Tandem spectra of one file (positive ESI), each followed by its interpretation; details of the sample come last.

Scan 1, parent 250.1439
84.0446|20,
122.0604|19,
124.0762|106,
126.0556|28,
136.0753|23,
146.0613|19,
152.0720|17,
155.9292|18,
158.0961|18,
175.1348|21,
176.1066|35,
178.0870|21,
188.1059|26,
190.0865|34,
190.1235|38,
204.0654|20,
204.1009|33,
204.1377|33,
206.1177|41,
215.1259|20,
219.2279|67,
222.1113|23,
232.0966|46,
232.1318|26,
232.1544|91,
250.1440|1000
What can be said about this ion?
The ion is C14H20NO3+. This scan alone may not settle the call. Retention time: 1.5 min.

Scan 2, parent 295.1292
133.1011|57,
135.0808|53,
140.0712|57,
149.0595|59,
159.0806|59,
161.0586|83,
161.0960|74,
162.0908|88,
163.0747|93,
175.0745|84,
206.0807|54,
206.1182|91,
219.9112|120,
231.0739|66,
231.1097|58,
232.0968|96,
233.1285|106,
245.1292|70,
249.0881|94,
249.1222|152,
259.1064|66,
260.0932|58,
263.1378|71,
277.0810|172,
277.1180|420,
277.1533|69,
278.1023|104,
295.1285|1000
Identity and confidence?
C14H19N2O5+; most likely C14H18N2O5 as [M+H]+. No structure assigned. Retention time: 1.5 min.

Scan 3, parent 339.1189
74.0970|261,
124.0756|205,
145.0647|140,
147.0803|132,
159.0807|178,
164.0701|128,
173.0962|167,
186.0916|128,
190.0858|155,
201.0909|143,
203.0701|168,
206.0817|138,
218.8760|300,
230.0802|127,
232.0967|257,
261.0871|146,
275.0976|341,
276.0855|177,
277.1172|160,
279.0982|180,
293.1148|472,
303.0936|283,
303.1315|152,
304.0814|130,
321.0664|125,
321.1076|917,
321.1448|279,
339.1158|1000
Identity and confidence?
Losses from the precursor: CH2O2 to 293.1148, C2H4O2 to 279.0982. Low-mass fragments fit 173.0962 C12H13O+, 124.0756 C7H10NO+, 74.0970 C4H12N+. Retention time: 1.5 min.

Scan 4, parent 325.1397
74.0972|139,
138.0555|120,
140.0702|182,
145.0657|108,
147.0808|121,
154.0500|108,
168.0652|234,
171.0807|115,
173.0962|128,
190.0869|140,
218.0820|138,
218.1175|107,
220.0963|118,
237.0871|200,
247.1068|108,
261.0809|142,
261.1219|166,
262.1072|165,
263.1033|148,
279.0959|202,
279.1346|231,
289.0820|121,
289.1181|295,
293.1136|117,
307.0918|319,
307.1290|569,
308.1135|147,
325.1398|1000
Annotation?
C15H21N2O6+; most likely C15H20N2O6 as [M+H]+. No structure assigned. Retention time: 1.5 min.
Annotated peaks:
m/z 74.0972 C4H12N+
m/z 138.0555 C7H8NO2+ (C8H13NO4 lost)
m/z 140.0702 C7H10NO2+ (C8H11NO4 lost)
m/z 145.0657 C10H9O+ (C5H12N2O5 lost)
m/z 147.0808 C10H11O+ (C5H10N2O5 lost)
m/z 154.0500 C7H8NO3+ (C8H13NO3 lost)
m/z 168.0652 C8H10NO3+ (C7H11NO3 lost)
m/z 171.0807 C12H11O+ (C3H10N2O5 lost)
m/z 173.0962 C12H13O+ (C3H8N2O5 lost)
m/z 190.0869 C11H12NO2+ (C4H9NO4 lost)
m/z 218.0820 C12H12NO3+ (C3H9NO3 lost)
m/z 218.1175 C13H16NO2+ (C2H5NO4 lost)
m/z 237.0871 C11H13N2O4+ (C4H8O2 lost)
m/z 263.1033 C13H15N2O4+ (C2H6O2 lost)
m/z 279.1346 C14H19N2O4+ (CH2O2 lost)
m/z 293.1136 C14H17N2O5+ (CH4O lost)
m/z 307.1290 C15H19N2O5+ (H2O lost)
m/z 308.1135 C15H18NO6+ (NH3 lost)
m/z 325.1398 C15H21N2O6+ (precursor)

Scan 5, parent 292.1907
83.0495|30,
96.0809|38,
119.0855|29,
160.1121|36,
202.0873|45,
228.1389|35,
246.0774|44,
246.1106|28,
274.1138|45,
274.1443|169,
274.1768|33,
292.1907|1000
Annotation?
Tentative composition C17H26NO3+. Retention time: 1.4 min.

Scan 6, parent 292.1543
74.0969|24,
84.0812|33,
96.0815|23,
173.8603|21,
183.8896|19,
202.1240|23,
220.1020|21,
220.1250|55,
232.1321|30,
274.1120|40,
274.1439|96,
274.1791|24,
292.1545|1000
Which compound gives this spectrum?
C16H22NO4+; most likely C16H21NO4 as [M+H]+. No structure assigned. Retention time: 1.4 min.

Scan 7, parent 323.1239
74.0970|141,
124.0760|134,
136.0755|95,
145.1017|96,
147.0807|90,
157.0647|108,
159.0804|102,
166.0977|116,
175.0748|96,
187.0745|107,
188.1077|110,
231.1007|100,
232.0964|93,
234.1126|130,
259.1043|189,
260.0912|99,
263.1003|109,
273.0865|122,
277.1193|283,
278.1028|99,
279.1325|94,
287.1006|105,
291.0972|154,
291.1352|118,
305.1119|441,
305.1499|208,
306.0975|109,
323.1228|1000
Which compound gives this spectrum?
Losses from the precursor: NH3 to 306.0975, CH3NO to 278.1028, CH2O2 to 277.1193. Low-mass fragments fit 166.0977 C8H12N3O+, 145.1017 C11H13+, 124.0760 C7H10NO+, 74.0970 C4H12N+. Retention time: 1.7 min.

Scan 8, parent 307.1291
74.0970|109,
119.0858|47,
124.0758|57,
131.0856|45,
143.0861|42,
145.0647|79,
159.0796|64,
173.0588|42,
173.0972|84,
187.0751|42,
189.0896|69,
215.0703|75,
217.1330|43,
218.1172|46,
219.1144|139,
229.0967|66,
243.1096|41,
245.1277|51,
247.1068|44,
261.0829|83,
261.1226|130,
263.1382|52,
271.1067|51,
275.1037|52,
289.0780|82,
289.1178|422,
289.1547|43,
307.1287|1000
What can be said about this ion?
The ion is C15H19N2O5+. Retention time: 1.6 min.

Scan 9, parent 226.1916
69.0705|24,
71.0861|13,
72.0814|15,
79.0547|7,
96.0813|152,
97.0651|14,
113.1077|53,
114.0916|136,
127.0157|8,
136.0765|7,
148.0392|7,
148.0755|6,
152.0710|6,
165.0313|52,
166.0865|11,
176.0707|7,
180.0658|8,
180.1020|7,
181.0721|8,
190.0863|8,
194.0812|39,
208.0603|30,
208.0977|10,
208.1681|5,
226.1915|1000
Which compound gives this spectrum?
C12H24N3O+; most likely C12H23N3O as [M+H]+. No structure assigned. This scan alone may not settle the call. Retention time: 1.5 min.
Annotated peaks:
m/z 69.0705 C5H9+ (C7H15N3O lost)
m/z 71.0861 C5H11+ (C7H13N3O lost)
m/z 72.0814 C4H10N+ (C8H14N2O lost)
m/z 79.0547 C6H7+ (C6H17N3O lost)
m/z 96.0813 C6H10N+ (C6H14N2O lost)
m/z 97.0651 C6H9O+ (C6H15N3 lost)
m/z 113.1077 C6H13N2+ (C6H11NO lost)
m/z 114.0916 C6H12NO+ (C6H12N2 lost)
m/z 226.1915 C12H24N3O+ (precursor)

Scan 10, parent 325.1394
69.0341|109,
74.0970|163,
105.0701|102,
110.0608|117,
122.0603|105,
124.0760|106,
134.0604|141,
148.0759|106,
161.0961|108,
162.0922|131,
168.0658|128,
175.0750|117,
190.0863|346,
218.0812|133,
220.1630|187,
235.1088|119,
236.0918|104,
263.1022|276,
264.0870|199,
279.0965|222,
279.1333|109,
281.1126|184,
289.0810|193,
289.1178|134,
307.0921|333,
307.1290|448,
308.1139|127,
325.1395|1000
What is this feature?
Tentative composition C15H21N2O6+. Retention time: 1.4 min.
Annotated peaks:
m/z 69.0341 C4H5O+
m/z 74.0970 C4H12N+
m/z 105.0701 C8H9+
m/z 110.0608 C6H8NO+
m/z 122.0603 C7H8NO+
m/z 124.0760 C7H10NO+
m/z 134.0604 C8H8NO+ (C7H13NO5 lost)
m/z 148.0759 C9H10NO+ (C6H11NO5 lost)
m/z 161.0961 C11H13O+ (C4H8N2O5 lost)
m/z 162.0922 C10H12NO+ (C5H9NO5 lost)
m/z 168.0658 C8H10NO3+ (C7H11NO3 lost)
m/z 175.0750 C11H11O2+ (C4H10N2O4 lost)
m/z 190.0863 C11H12NO2+ (C4H9NO4 lost)
m/z 218.0812 C12H12NO3+ (C3H9NO3 lost)
m/z 235.1088 C12H15N2O3+ (C3H6O3 lost)
m/z 236.0918 C12H14NO4+ (C3H7NO2 lost)
m/z 264.0870 C13H14NO5+ (C2H7NO lost)
m/z 307.1290 C15H19N2O5+ (H2O lost)
m/z 308.1139 C15H18NO6+ (NH3 lost)
m/z 325.1395 C15H21N2O6+ (precursor)

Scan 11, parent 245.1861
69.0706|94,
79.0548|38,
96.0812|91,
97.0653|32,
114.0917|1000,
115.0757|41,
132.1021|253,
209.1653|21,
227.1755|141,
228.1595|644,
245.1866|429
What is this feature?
[M+H]+ of C12H24N2O3, probably N-(6-aminohexanoyl)-6-aminohexanoic acid, NCCCCCC(=O)NCCCCCC(=O)O. Retention time: 1.5 min.
Annotated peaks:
m/z 69.0706 C5H9+ (C7H16N2O3 lost)
m/z 96.0812 C6H10N+ (C6H15NO3 lost)
m/z 114.0917 C6H12NO+ (C6H13NO2 lost)
m/z 115.0757 C6H11O2+ (C6H14N2O lost)
m/z 132.1021 C6H14NO2+ (C6H11NO lost)
m/z 227.1755 C12H23N2O2+ (H2O lost)
m/z 228.1595 C12H22NO3+ (NH3 lost)
m/z 245.1866 C12H25N2O3+ (precursor)
Chance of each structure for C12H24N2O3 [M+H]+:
74% N-(6-aminohexanoyl)-6-aminohexanoic acid, NCCCCCC(=O)NCCCCCC(=O)O
26% other

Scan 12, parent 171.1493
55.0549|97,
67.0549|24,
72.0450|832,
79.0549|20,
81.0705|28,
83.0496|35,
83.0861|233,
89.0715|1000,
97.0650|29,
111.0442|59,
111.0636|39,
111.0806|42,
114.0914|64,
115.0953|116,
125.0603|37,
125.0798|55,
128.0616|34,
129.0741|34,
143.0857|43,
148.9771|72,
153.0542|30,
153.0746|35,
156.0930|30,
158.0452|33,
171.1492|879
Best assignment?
C9H19N2O+; most likely C9H18N2O as [M+H]+. No structure assigned. Retention time: 1.7 min.
Annotated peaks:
m/z 55.0549 C4H7+ (C5H12N2O lost)
m/z 72.0450 C3H6NO+ (C6H13N lost)
m/z 83.0861 C6H11+ (C3H8N2O lost)
m/z 89.0715 C3H9N2O+ (C6H10 lost)
m/z 111.0806 C7H11O+ (C2H8N2 lost)
m/z 114.0914 C6H12NO+ (C3H7N lost)
m/z 171.1492 C9H19N2O+ (precursor)
Chance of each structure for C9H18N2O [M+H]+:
24% 3-Cyclohexyl-1,1-dimethylurea, CN(C)C(=O)NC1CCCCC1
76% other

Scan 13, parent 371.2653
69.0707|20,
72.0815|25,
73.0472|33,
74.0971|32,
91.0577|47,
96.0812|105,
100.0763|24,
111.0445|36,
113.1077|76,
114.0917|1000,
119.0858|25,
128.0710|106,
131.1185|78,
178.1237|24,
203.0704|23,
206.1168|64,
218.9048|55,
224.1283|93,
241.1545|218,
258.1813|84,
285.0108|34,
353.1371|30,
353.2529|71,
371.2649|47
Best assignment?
C18H35N4O4+; most likely C18H34N4O4 as [M+H]+. No structure assigned. Retention time: 1.7 min.
Annotated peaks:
m/z 96.0812 C6H10N+
m/z 113.1077 C6H13N2+
m/z 114.0917 C6H12NO+
m/z 128.0710 C6H10NO2+
m/z 131.1185 C6H15N2O+
m/z 224.1283 C12H18NO3+ (C6H17N3O lost)
m/z 241.1545 C12H21N2O3+ (C6H14N2O lost)
m/z 258.1813 C12H24N3O3+ (C6H11NO lost)
m/z 371.2649 C18H35N4O4+ (precursor)

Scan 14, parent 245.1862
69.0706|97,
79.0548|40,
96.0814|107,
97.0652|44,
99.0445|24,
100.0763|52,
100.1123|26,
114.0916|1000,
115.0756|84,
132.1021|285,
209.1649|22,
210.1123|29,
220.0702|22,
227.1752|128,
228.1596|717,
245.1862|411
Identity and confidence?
[M+H]+ of C12H24N2O3, probably N-(6-aminohexanoyl)-6-aminohexanoic acid, NCCCCCC(=O)NCCCCCC(=O)O. Class: Fatty Acyls. Retention time: 1.5 min.
Annotated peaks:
m/z 69.0706 C5H9+ (C7H16N2O3 lost)
m/z 79.0548 C6H7+ (C6H18N2O3 lost)
m/z 96.0814 C6H10N+ (C6H15NO3 lost)
m/z 97.0652 C6H9O+ (C6H16N2O2 lost)
m/z 100.0763 C5H10NO+ (C7H15NO2 lost)
m/z 114.0916 C6H12NO+ (C6H13NO2 lost)
m/z 115.0756 C6H11O2+ (C6H14N2O lost)
m/z 132.1021 C6H14NO2+ (C6H11NO lost)
m/z 227.1752 C12H23N2O2+ (H2O lost)
m/z 228.1596 C12H22NO3+ (NH3 lost)
m/z 245.1862 C12H25N2O3+ (precursor)
Chance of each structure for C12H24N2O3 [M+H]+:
73% N-(6-aminohexanoyl)-6-aminohexanoic acid, NCCCCCC(=O)NCCCCCC(=O)O
27% other

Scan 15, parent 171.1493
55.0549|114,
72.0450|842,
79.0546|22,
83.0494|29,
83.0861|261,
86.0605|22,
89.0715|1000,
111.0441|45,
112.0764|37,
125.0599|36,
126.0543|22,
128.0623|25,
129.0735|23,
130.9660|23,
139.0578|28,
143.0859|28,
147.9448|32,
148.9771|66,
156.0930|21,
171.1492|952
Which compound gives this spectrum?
C9H19N2O+; most likely C9H18N2O as [M+H]+. No structure assigned. Retention time: 1.4 min.
Annotated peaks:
m/z 55.0549 C4H7+ (C5H12N2O lost)
m/z 72.0450 C3H6NO+ (C6H13N lost)
m/z 83.0861 C6H11+ (C3H8N2O lost)
m/z 89.0715 C3H9N2O+ (C6H10 lost)
m/z 171.1492 C9H19N2O+ (precursor)
Chance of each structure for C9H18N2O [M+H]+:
14% 3-Cyclohexyl-1,1-dimethylurea, CN(C)C(=O)NC1CCCCC1
86% other

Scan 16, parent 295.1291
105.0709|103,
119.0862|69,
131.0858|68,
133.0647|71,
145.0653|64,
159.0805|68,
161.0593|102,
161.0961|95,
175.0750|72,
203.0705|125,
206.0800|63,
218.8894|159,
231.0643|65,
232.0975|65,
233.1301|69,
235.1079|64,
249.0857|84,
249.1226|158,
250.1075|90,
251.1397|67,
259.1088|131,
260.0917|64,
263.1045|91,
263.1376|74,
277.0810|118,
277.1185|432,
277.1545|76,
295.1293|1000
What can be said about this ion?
C14H19N2O5+; most likely C14H18N2O5 as [M+H]+. No structure assigned. Retention time: 1.6 min.
Annotated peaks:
m/z 105.0709 C8H9+ (C6H10N2O5 lost)
m/z 119.0862 C9H11+ (C5H8N2O5 lost)
m/z 131.0858 C10H11+ (C4H8N2O5 lost)
m/z 133.0647 C9H9O+ (C5H10N2O4 lost)
m/z 145.0653 C10H9O+ (C4H10N2O4 lost)
m/z 159.0805 C11H11O+ (C3H8N2O4 lost)
m/z 161.0593 C10H9O2+ (C4H10N2O3 lost)
m/z 161.0961 C11H13O+ (C3H6N2O4 lost)
m/z 175.0750 C11H11O2+ (C3H8N2O3 lost)
m/z 203.0705 C12H11O3+ (C2H8N2O2 lost)
m/z 232.0975 C13H14NO3+ (CH5NO2 lost)
m/z 233.1301 C13H17N2O2+ (CH2O3 lost)
m/z 235.1079 C12H15N2O3+ (C2H4O2 lost)
m/z 250.1075 C13H16NO4+ (CH3NO lost)
m/z 251.1397 C13H19N2O3+ (CO2 lost)
m/z 259.1088 C14H15N2O3+ (2 H2O lost)
m/z 260.0917 C14H14NO4+ (H2O + NH3 lost)
m/z 277.1185 C14H17N2O4+ (H2O lost)
m/z 295.1293 C14H19N2O5+ (precursor)

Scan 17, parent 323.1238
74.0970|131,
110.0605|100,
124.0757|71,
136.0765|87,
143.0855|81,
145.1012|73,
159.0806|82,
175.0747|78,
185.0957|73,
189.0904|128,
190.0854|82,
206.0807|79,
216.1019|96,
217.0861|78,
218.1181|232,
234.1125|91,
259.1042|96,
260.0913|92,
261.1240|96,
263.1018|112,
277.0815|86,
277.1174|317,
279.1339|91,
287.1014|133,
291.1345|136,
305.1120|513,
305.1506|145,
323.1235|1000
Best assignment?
The ion is C15H19N2O6+. Retention time: 1.6 min.

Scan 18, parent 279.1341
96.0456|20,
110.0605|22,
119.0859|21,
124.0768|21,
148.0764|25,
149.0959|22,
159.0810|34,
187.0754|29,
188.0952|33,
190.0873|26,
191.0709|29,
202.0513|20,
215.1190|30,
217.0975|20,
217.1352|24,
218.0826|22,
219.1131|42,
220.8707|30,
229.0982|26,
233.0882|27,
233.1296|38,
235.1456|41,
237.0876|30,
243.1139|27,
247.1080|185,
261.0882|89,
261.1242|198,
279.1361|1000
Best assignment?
Tentative composition C14H19N2O4+. Retention time: 1.5 min.
Annotated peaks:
m/z 96.0456 C5H6NO+ (C9H13NO3 lost)
m/z 110.0605 C6H8NO+ (C8H11NO3 lost)
m/z 119.0859 C9H11+ (C5H8N2O4 lost)
m/z 124.0768 C7H10NO+ (C7H9NO3 lost)
m/z 148.0764 C9H10NO+ (C5H9NO3 lost)
m/z 149.0959 C10H13O+ (C4H6N2O3 lost)
m/z 159.0810 C11H11O+ (C3H8N2O3 lost)
m/z 187.0754 C12H11O2+ (C2H8N2O2 lost)
m/z 188.0952 C11H12N2O+•
m/z 190.0873 C11H12NO2+ (C3H7NO2 lost)
m/z 191.0709 C11H11O3+ (C3H8N2O lost)
m/z 202.0513 C11H8NO3+ (C3H11NO lost)
m/z 215.1190 C13H15N2O+ (CH2O2 + H2O lost)
m/z 217.0975 C12H13N2O2+ (C2H6O2 lost)
m/z 217.1352 C13H17N2O+ (CH2O3 lost)
m/z 218.0826 C12H12NO3+ (C2H7NO lost)
m/z 219.1131 C12H15N2O2+ (C2H4O2 lost)
m/z 229.0982 C13H13N2O2+ (CH6O2 lost)
m/z 233.1296 C13H17N2O2+ (CH2O2 lost)
m/z 235.1456 C13H19N2O2+ (CO2 lost)
m/z 237.0876 C11H13N2O4+ (C3H6 lost)
m/z 243.1139 C14H15N2O2+ (2 H2O lost)
m/z 247.1080 C13H15N2O3+ (CH4O lost)
m/z 261.1242 C14H17N2O3+ (H2O lost)
m/z 279.1361 C14H19N2O4+ (precursor)

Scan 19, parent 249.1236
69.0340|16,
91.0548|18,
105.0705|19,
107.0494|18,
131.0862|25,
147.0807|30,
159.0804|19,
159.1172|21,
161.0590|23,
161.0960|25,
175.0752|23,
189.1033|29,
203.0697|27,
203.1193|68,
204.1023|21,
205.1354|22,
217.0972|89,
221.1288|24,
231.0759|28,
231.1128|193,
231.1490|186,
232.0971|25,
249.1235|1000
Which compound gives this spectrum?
Tentative composition C13H17N2O3+. Retention time: 1.5 min.
Annotated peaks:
m/z 69.0340 C4H5O+ (C9H12N2O2 lost)
m/z 91.0548 C7H7+ (C6H10N2O3 lost)
m/z 105.0705 C8H9+ (C5H8N2O3 lost)
m/z 107.0494 C7H7O+ (C6H10N2O2 lost)
m/z 131.0862 C10H11+ (C3H6N2O3 lost)
m/z 147.0807 C10H11O+ (C3H6N2O2 lost)
m/z 159.0804 C11H11O+ (C2H6N2O2 lost)
m/z 159.1172 C12H15+ (CH2N2O3 lost)
m/z 161.0960 C11H13O+ (C2H4N2O2 lost)
m/z 175.0752 C11H11O2+ (C2H6N2O lost)
m/z 189.1033 C11H13N2O+ (C2H4O2 lost)
m/z 203.1193 C12H15N2O+ (CH2O2 lost)
m/z 204.1023 C12H14NO2+ (CH3NO lost)
m/z 217.0972 C12H13N2O2+ (CH4O lost)
m/z 221.1288 C12H17N2O2+ (CO lost)
m/z 231.1128 C13H15N2O2+ (H2O lost)
m/z 232.0971 C13H14NO3+ (NH3 lost)
m/z 249.1235 C13H17N2O3+ (precursor)

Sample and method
Source given for the study: environmental samples
Instrument: Q Exactive HF
Preparation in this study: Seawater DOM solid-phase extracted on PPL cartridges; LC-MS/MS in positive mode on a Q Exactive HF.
Extract: PPL solid-phase extraction
Method: LC-MS/MS positive mode, Q Exactive HF
Setting: incubation experiment E2
Material: seawater dissolved organic matter
Project: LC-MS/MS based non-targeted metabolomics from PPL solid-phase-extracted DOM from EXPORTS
